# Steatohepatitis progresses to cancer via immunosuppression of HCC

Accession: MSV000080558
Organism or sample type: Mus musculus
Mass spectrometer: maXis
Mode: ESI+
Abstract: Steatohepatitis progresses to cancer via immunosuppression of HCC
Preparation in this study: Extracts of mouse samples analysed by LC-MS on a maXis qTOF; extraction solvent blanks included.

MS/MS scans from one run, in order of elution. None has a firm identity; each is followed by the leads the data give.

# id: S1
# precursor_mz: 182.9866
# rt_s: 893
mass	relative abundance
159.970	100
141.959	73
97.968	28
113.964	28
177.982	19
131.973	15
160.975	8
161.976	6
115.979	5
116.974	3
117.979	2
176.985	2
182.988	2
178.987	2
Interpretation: Reads as inorganic or metal-containing ion.

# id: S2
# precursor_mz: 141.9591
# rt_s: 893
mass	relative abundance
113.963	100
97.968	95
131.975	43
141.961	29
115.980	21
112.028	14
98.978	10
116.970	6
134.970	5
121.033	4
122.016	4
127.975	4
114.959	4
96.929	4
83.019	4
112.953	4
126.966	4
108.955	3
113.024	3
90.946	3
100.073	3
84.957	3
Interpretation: Reads as inorganic or metal-containing ion.

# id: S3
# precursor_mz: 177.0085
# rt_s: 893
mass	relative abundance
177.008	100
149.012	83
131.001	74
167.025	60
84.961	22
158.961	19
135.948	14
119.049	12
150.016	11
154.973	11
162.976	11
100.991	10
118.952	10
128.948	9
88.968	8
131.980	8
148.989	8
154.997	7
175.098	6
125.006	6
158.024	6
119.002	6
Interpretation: Reads as metal adduct ion. This scan alone may not settle the call.

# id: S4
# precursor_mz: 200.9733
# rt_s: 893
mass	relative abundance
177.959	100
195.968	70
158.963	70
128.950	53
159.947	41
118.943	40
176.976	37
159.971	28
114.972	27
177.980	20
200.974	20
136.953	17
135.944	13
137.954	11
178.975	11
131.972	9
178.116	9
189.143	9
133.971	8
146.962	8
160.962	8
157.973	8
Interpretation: Reads as inorganic or metal-containing ion.

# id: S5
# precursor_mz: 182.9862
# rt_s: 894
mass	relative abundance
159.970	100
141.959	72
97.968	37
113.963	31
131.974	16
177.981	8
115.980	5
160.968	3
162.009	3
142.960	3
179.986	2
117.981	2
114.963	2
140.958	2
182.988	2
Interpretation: Reads as inorganic or metal-containing ion.

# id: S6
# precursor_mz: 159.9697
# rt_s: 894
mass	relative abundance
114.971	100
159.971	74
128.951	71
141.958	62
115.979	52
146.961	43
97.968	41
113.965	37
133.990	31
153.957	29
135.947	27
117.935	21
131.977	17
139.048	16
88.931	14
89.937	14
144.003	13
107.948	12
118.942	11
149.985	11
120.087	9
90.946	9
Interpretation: Reads as inorganic or metal-containing ion.

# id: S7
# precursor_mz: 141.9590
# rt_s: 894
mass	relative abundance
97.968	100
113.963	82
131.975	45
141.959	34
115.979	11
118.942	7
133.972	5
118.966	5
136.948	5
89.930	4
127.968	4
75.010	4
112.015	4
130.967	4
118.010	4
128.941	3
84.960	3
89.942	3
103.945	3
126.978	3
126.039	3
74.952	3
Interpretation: Reads as inorganic or metal-containing ion.

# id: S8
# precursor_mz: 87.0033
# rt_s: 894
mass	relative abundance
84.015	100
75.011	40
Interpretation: Reads as inorganic or metal-containing ion. This scan alone may not settle the call.

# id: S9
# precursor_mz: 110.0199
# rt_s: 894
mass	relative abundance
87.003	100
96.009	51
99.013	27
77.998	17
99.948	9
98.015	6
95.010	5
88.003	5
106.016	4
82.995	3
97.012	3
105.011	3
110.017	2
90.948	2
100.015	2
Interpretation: Probably not a sample metabolite as such: magnesium adduct ion, MgC2H7O2Na+.

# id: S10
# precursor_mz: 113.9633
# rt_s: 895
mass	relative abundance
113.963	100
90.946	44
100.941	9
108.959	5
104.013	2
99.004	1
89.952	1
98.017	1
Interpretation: Reads as inorganic or metal-containing ion.

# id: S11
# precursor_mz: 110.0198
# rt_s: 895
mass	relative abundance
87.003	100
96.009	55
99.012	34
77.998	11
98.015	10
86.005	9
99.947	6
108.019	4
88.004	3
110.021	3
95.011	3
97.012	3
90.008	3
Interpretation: Probably not a sample metabolite as such: magnesium adduct ion, MgC2H7O2Na+.

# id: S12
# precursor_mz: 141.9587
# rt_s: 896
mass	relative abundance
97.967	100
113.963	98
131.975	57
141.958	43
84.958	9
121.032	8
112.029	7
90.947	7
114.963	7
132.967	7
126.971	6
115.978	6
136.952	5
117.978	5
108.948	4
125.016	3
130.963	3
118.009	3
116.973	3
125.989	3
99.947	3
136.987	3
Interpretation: Reads as inorganic or metal-containing ion.

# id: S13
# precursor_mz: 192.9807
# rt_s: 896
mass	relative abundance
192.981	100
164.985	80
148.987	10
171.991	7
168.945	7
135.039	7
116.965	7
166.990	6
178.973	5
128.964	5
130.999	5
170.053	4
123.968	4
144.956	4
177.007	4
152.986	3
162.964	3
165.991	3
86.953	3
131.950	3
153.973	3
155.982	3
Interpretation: Reads as inorganic or metal-containing ion. This scan alone may not settle the call.

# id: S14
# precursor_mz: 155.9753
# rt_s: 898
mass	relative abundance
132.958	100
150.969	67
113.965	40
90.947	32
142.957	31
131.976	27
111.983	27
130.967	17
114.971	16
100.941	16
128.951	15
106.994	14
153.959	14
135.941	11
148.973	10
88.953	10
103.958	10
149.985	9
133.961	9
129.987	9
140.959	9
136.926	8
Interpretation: Reads as inorganic or metal-containing ion.

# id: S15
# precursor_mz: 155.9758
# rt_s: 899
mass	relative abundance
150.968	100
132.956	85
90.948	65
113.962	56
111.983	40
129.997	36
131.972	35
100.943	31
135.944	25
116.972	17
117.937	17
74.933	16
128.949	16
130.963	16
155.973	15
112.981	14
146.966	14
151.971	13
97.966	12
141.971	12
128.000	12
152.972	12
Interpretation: Reads as inorganic or metal-containing ion.

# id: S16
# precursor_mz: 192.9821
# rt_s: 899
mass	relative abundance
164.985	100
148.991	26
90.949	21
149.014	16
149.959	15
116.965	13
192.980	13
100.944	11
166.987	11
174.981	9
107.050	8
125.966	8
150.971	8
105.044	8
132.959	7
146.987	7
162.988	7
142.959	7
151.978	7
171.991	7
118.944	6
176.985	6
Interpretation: Precursor loses CO2 to 148.991. No confident formula. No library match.
